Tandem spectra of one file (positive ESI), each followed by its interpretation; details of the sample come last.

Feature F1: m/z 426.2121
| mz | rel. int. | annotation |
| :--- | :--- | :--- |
| 58.0655 | 100 | C3H8N+ |
| 59.0693 | 3 |  |
| 84.0446 | 3 |  |
| 84.0810 | 3 |  |
| 86.0958 | 3 |  |
| 110.0709 | 17 |  |
| 120.0802 | 4 | C8H10N+ |
| 167.0915 | 5 | C6H15O5+ |
| 195.0875 | 5 |  |
| 250.1806 | 9 | C15H24NO2+ |
| 426.2127 | 17 | C21H32NO8+ precursor |
Result: Tentatively O-Desmethyltramadol glucuronide, CN(C)CC1CCCCC1(O)c1cccc(OC2OC(C(=O)O)C(O)C(O)C2O)c1 or a related isomer (C21H31NO8, [M+H]+).
Possible structures for C21H31NO8 [M+H]+ (probability): O-Desmethyltramadol glucuronide, CN(C)CC1CCCCC1(O)c1cccc(OC2OC(C(=O)O)C(O)C(O)C2O)c1, p=0.68 | something else, p=0.32

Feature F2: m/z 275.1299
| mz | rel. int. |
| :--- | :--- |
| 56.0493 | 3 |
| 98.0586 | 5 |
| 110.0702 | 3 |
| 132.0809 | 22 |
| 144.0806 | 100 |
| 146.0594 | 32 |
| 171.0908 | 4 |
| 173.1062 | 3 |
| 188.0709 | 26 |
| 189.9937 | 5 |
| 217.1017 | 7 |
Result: Fragments with one fitting formula: 144.0806 C10H10N+, 132.0809 C9H10N+.

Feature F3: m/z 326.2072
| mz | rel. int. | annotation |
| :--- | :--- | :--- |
| 70.0653 | 100 | C4H8N+ |
| 86.0963 | 19 | C5H12N+ |
| 98.0604 | 3 |  |
| 116.0703 | 13 | C5H10NO2+ |
| 126.0552 | 7 | C6H8NO2+ |
| 183.1493 | 18 | C10H19N2O+ |
| 211.1439 | 4 | C11H19N2O2+ |
| 213.1232 | 85 | C10H17N2O3+ |
| 214.1280 | 4 |  |
Result: Tentatively Ile-Pro-Pro, CCC(C)C(N)C(=O)N1CCCC1C(=O)N1CCCC1C(=O)O or a related isomer (C16H27N3O4, [M+H]+). Likely class: Polypeptides.
Possible structures for C16H27N3O4 [M+H]+ (probability): Ile-Pro-Pro, CCC(C)C(N)C(=O)N1CCCC1C(=O)N1CCCC1C(=O)O, p=0.56 | Leu-Pro-Pro, CC(C)CC(N)C(=O)N1CCCC1C(=O)N1CCCC1C(=O)O, p=0.13 | something else, p=0.31

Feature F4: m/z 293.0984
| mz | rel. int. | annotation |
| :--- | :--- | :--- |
| 60.0456 | 3 |  |
| 74.0598 | 4 | C3H8NO+ |
| 86.0600 | 7 | C4H8NO+ |
| 88.0382 | 5 | C3H6NO2+ |
| 114.0549 | 15 | C5H8NO2+ |
| 116.0700 | 5 | C5H10NO2+ |
| 132.0653 | 100 | C5H10NO3+ |
| 147.0289 | 28 | C5H7O5+ |
| 148.0290 | 4 |  |
| 160.0603 | 71 | C6H10NO4+ |
| 188.0538 | 8 |  |
| 210.9927 | 6 |  |
Result: [M+H]+ of C10H16N2O8; best candidate, uncertain: EDTA, O=C(O)CN(CCN(CC(=O)O)CC(=O)O)CC(=O)O. Likely class: Carboxylic acids and derivatives.
Possible structures for C10H16N2O8 [M+H]+ (probability): EDTA, O=C(O)CN(CCN(CC(=O)O)CC(=O)O)CC(=O)O, p=0.61 | O=CC(O)N(CCN(CC(=O)O)CC(=O)O)CC(=O)O, p=0.04 | something else, p=0.35

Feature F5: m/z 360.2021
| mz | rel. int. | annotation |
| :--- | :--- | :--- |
| 62.0595 | 5 | C2H8NO+ |
| 81.0679 | 4 |  |
| 85.0284 | 5 | C4H5O2+ |
| 86.0962 | 5 | C5H12N+ |
| 88.0393 | 7 | C3H6NO2+ |
| 102.0910 | 100 | C5H12NO+ |
| 120.0811 | 5 | C8H10N+ |
| 123.1159 | 25 | C9H15+ |
| 128.1002 | 4 |  |
| 184.0533 | 16 |  |
| 213.0885 | 5 |  |
| 272.0557 | 6 |  |
| 342.2046 | 5 |  |
| 360.2030 | 38 | C17H30NO7+ precursor |
Result: Ion formula probably C17H30NO7+.

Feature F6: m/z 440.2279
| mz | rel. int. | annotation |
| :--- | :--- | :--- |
| 58.0655 | 100 | C3H8N+ |
| 201.1278 | 7 | C14H17O+ |
| 246.1841 | 4 |  |
| 422.2161 | 28 | C22H32NO7+ |
| 440.2273 | 27 | C22H34NO8+ precursor |
Result: Tentatively CN(C)CC(c1ccc(OC2OC(C(=O)O)C(O)C(O)C2O)cc1)C1(O)CCCCC1 or a related isomer (C22H33NO8, [M+H]+). Likely class: Organooxygen compounds.
Possible structures for C22H33NO8 [M+H]+ (probability): CN(C)CC(c1ccc(OC2OC(C(=O)O)C(O)C(O)C2O)cc1)C1(O)CCCCC1, p=0.68 | something else, p=0.32

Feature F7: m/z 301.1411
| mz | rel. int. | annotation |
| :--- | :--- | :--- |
| 81.0696 | 76 | C6H9+ |
| 83.0608 | 22 | C4H7N2+ |
| 84.0440 | 84 | C4H6NO+ |
| 101.0705 | 19 | C4H9N2O+ |
| 102.0540 | 21 | C4H8NO2+ |
| 109.0653 | 34 | C7H9O+ |
| 127.0742 | 24 | C7H11O2+ |
| 129.0648 | 32 | C5H9N2O2+ |
| 130.0496 | 100 | C5H8NO3+ |
| 137.0594 | 90 | C8H9O2+ |
| 147.0751 | 21 |  |
| 154.0854 | 63 | C8H12NO2+ |
| 155.0698 | 26 | C8H11O3+ |
| 191.0550 | 21 | C7H11O6+ |
Result: Ion C13H21N2O6+, likely [M+H]+ of C13H20N2O6; structure open. Likely class: Carboxylic acids and derivatives.

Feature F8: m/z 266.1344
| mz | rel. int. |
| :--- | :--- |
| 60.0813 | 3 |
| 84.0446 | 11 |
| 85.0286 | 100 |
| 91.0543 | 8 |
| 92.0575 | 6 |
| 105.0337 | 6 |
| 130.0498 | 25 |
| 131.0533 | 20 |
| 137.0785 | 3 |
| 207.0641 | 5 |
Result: Tentative formulas, best first: C9H20N3O6+ (score 0.68, explains 78%). The first would be C9H19N3O6 as [M+H]+. If C9H20N3O6+: assigned ions: 130.0498 C5H8NO3+, 105.0337 C7H5O+, 91.0543 C7H7+, 85.0286 C4H5O2+, 84.0446 C4H6NO+.

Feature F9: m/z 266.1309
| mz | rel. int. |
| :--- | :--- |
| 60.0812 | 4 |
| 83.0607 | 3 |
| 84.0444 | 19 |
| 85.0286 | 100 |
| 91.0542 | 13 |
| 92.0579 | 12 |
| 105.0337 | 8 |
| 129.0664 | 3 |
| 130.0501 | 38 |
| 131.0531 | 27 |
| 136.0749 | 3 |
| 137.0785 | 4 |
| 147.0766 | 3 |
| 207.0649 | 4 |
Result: Fragments with one fitting formula: 91.0542 C7H7+, 84.0444 C4H6NO+.

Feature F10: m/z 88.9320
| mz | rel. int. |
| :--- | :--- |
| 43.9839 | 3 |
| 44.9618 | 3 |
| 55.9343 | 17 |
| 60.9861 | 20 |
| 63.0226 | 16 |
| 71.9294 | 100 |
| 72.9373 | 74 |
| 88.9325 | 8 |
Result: Likely inorganic or metal-containing ion.

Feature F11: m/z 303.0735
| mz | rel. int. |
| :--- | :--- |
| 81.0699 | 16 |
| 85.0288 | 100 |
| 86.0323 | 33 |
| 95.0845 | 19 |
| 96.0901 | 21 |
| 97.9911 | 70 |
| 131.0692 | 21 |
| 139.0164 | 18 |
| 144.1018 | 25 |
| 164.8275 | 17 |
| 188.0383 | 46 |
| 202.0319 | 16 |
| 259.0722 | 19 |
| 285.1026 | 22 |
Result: Fragments with one fitting formula: 144.1018 C7H14NO2+, 85.0288 C4H5O2+, 81.0699 C6H9+.

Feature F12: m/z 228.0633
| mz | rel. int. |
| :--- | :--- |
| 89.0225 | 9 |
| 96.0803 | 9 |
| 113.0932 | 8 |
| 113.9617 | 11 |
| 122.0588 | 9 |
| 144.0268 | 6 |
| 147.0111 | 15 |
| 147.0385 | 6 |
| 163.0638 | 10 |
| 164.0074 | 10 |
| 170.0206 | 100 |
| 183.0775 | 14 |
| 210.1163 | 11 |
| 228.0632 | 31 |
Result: Tentative formulas, best first: C6H15NO6P+ (score 0.29, explains 29%). Fragments with one fitting formula: 89.0225 C3H5O3+.

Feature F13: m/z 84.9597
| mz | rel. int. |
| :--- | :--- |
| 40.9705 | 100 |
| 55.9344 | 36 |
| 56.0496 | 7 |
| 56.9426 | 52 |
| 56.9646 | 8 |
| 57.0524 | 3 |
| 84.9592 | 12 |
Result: Likely inorganic or metal-containing ion.

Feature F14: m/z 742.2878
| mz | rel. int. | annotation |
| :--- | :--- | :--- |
| 277.1180 | 11 |  |
| 320.1209 | 12 |  |
| 325.1141 | 12 | C13H17N4O6+ |
| 343.1246 | 10 |  |
| 382.1586 | 20 |  |
| 472.1786 | 14 |  |
| 490.1915 | 39 |  |
| 508.2022 | 24 |  |
| 601.2228 | 20 |  |
| 619.2329 | 19 |  |
| 637.2462 | 40 | C27H37N6O12+ |
| 638.2498 | 12 |  |
| 724.2754 | 11 | C30H42N7O14+ |
| 742.2891 | 100 | C30H44N7O15+ precursor |
Result: Ion formula probably C30H44N7O15+.

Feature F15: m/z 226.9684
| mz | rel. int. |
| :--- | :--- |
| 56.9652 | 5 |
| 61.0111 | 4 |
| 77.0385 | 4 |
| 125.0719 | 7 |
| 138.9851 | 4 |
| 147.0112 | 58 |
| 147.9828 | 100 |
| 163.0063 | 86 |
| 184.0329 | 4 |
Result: Tentative formulas, best first: C5H7O6S2+ (score 0.30, explains 51%). Losses from the precursor: SO3 to 147.0112.

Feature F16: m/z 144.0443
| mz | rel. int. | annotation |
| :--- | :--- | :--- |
| 55.9345 | 17 |  |
| 58.0652 | 5 |  |
| 65.0396 | 3 |  |
| 72.9874 | 4 |  |
| 84.0810 | 3 |  |
| 89.0388 | 100 | C7H5+ |
| 101.0391 | 3 |  |
| 116.0492 | 77 | C8H6N+ |
| 117.0688 | 4 |  |
| 144.0445 | 6 | C9H6NO+ precursor |
Result: Ion C9H6NO+, likely [M+H]+ of C9H5NO; structure open.

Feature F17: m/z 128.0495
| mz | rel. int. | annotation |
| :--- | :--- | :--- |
| 51.0232 | 18 | C4H3+ |
| 54.9476 | 11 |  |
| 57.9353 | 9 |  |
| 58.9428 | 6 |  |
| 71.0492 | 4 |  |
| 75.0230 | 32 |  |
| 77.0386 | 81 |  |
| 82.0651 | 5 |  |
| 84.0807 | 6 |  |
| 96.9371 | 3 |  |
| 101.0386 | 100 | C8H5+ |
| 102.0331 | 18 | C7H4N+ |
| 126.0346 | 5 |  |
| 128.0489 | 90 | C9H6N+ precursor |
Result: Ion C9H6N+, likely [M+H]+ of C9H5N; structure open.
Possible structures for C9H5N [M+H]+ (probability): 2,4-diethynylpyridine, C#Cc1ccnc(C#C)c1, p=0.07 | 3,4-diethynylpyridine, C#Cc1ccncc1C#C, p=0.03 | something else, p=0.90

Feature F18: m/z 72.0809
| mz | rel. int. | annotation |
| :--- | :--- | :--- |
| 42.0342 | 30 | C2H4N+ |
| 44.0500 | 13 | C2H6N+ |
| 53.0381 | 4 |  |
| 55.0546 | 29 | C4H7+ |
| 55.9574 | 5 |  |
| 56.0498 | 45 | C3H6N+ |
| 57.0580 | 100 |  |
| 72.0803 | 6 | C4H10N+ precursor |
Result: Ion C4H10N+, likely [M+H]+ of C4H9N; structure open.

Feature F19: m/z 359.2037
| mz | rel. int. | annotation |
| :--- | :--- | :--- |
| 60.0556 | 14 |  |
| 70.0656 | 21 | C4H8N+ |
| 84.0811 | 14 | C5H10N+ |
| 86.0956 | 12 | C5H12N+ |
| 110.0713 | 28 | C5H8N3+ |
| 112.0869 | 12 | C5H10N3+ |
| 157.1019 | 12 |  |
| 163.0074 | 60 |  |
| 175.1189 | 82 | C6H15N4O2+ |
| 226.9687 | 70 |  |
| 255.1460 | 23 |  |
| 324.1660 | 14 | C14H22N5O4+ |
| 329.1898 | 13 |  |
| 359.2023 | 100 | C14H27N6O5+ precursor |
Result: Tentatively Ser-Pro-Arg, NC(N)=NCCCC(NC(=O)C1CCCN1C(=O)C(N)CO)C(=O)O or a related isomer (C14H26N6O5, [M+H]+). Likely class: Polypeptides.
Possible structures for C14H26N6O5 [M+H]+ (probability): Ser-Pro-Arg, NC(N)=NCCCC(NC(=O)C1CCCN1C(=O)C(N)CO)C(=O)O, p=0.59 | something else, p=0.41

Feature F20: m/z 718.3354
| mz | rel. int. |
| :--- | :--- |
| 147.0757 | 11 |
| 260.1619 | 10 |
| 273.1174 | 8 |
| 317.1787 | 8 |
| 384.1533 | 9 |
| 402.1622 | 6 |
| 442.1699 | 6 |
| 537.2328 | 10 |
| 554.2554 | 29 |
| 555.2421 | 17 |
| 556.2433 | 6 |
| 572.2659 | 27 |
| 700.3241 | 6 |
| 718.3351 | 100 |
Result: Tentative formulas, best first: C40H52N3O5S2+ (score 0.66, explains 100%). The first would be C40H51N3O5S2 as [M+H]+. If C40H52N3O5S2+: peaks explained: 700.3241 C40H50N3O4S2+, 572.2659 C35H42NO2S2+, 554.2554 C35H40NOS2+, 402.1622 C24H24N3OS+, 317.1787 C16H29O4S+, 147.0757 C5H11N2O3+. Losses from the precursor: H2O to 700.3241.

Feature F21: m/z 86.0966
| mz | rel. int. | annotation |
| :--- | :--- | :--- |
| 41.0388 | 50 | C3H5+ |
| 43.0172 | 5 |  |
| 43.0296 | 3 |  |
| 43.0546 | 32 | C3H7+ |
| 44.0137 | 5 |  |
| 44.0215 | 4 |  |
| 44.0499 | 47 | C2H6N+ |
| 56.0486 | 11 | C3H6N+ |
| 56.9349 | 5 |  |
| 57.0583 | 6 |  |
| 57.9868 | 12 |  |
| 58.9952 | 100 |  |
| 69.0342 | 4 |  |
| 79.0552 | 5 |  |
Result: Ion formula probably C5H12N+. The call may need more than this one scan.

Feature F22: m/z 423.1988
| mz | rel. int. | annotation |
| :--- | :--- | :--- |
| 110.0709 | 23 | C5H8N3+ |
| 166.0605 | 15 | C7H8N3O2+ |
| 181.1083 | 19 | C8H13N4O+ |
| 192.0767 | 27 | C9H10N3O2+ |
| 209.1033 | 100 | C9H13N4O2+ |
| 290.1621 | 5 |  |
| 308.1706 | 18 | C14H22N5O3+ |
| 334.1498 | 15 | C15H20N5O4+ |
| 339.1563 | 9 |  |
| 352.1624 | 16 |  |
| 380.1572 | 8 | C16H22N5O6+ |
| 387.1749 | 7 |  |
| 405.1847 | 4 |  |
| 423.1989 | 28 | C18H27N6O6+ precursor |
Result: Ion formula probably C18H27N6O6+.

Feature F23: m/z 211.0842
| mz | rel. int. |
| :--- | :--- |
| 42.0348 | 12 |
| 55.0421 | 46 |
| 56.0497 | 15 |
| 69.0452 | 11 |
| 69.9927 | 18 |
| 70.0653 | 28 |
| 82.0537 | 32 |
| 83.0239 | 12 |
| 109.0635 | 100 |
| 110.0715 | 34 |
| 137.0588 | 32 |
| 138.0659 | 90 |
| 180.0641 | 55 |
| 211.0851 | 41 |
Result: Losses from the precursor: C2H8NO4P to 70.0653. Fragments with one fitting formula: 138.0659 C6H8N3O+, 83.0239 C3H3N2O+, 70.0653 C4H8N+, 69.0452 C3H5N2+, 56.0497 C3H6N+.

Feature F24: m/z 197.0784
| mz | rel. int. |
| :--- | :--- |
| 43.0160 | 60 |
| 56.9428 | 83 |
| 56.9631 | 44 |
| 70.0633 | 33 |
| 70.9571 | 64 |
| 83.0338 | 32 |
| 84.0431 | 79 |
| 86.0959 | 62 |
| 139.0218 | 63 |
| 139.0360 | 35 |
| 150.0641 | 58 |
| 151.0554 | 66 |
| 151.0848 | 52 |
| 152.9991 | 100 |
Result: Unassigned.

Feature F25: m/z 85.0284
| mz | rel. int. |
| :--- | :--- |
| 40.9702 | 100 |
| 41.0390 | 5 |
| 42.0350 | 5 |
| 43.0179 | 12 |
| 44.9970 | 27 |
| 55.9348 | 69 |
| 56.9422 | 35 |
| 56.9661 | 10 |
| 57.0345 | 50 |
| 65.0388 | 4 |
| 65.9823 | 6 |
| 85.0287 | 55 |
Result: Losses from the precursor: CO to 57.0345, C2H2O to 43.0179. Fragments with one fitting formula: 43.0179 C2H3O+.

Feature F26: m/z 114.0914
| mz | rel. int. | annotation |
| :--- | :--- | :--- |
| 41.0397 | 10 |  |
| 43.0541 | 26 | C3H7+ |
| 44.0135 | 44 | CH2NO+ |
| 44.0500 | 17 | C2H6N+ |
| 55.0545 | 26 | C4H7+ |
| 55.9344 | 14 |  |
| 68.0497 | 10 | C4H6N+ |
| 69.0698 | 21 | C5H9+ |
| 72.0808 | 12 | C4H10N+ |
| 72.9370 | 100 |  |
| 79.0552 | 11 |  |
| 86.0603 | 30 | C4H8NO+ |
| 96.0806 | 15 | C6H10N+ |
| 114.0910 | 42 | C6H12NO+ precursor |
Result: Caprolactam, OC1=NCCCCC1; C6H11NO, [M+H]+. No standard was run. Likely class: Lactams.
Possible structures for C6H11NO [M+H]+ (probability): Caprolactam, OC1=NCCCCC1, p=0.94 | something else, p=0.06

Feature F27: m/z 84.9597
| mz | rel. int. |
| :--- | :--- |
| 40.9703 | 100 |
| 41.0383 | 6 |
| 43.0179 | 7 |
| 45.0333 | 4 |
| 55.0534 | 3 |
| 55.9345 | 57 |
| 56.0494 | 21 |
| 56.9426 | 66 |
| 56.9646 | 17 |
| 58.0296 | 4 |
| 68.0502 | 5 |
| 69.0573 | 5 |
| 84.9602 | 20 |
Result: Likely inorganic or metal-containing ion.

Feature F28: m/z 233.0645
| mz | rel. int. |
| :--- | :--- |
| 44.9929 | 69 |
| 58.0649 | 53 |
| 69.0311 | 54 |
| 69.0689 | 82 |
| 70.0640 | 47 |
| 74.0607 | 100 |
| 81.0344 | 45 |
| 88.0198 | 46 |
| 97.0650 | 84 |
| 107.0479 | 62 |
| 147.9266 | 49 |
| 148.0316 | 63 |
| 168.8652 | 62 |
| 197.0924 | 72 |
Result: Ion formula probably C8H10N4NaO3+.

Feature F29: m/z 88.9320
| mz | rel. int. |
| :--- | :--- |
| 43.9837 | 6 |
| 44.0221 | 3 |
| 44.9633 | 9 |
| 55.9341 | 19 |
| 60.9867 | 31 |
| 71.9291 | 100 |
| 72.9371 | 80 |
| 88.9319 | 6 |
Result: Likely inorganic or metal-containing ion.

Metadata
Species: Homo sapiens
Mass spectrometer: 6545 Q-TOF LC/MS
Dose: 30 uL injection
Project: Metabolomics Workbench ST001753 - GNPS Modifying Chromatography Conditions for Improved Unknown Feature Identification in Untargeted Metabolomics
Keywords: GNPS
MassIVE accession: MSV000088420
